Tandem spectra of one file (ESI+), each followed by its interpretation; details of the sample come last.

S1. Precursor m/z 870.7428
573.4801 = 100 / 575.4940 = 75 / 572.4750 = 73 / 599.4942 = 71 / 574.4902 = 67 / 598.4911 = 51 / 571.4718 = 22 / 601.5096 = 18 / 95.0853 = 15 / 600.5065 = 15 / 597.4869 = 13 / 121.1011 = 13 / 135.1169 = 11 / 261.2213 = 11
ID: Ion formula C55H98NO6+; adduct and structure open. What was isolated is the M+2 isotope of that ion. Retention time: 1572 s.

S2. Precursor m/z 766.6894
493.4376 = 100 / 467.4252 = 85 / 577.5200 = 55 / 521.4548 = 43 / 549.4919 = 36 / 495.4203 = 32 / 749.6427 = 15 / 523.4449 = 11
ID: Ion formula C47H92NO6+; adduct and structure open. Retention time: 1587 s.

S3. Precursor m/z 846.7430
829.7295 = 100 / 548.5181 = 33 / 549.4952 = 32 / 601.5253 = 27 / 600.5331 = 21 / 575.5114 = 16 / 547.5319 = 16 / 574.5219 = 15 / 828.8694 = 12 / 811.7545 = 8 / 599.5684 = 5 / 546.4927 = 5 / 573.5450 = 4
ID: Ion formula probably C53H98NO6+. What was isolated is the M+2 isotope of that ion. Retention time: 1594 s.

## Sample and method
Source: Homo sapiens
Mass spectrometer: LTQ Velos ETD
Clinical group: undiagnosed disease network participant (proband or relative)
Material: blood plasma
Method: LC-MS/MS lipidomics positive mode
Title: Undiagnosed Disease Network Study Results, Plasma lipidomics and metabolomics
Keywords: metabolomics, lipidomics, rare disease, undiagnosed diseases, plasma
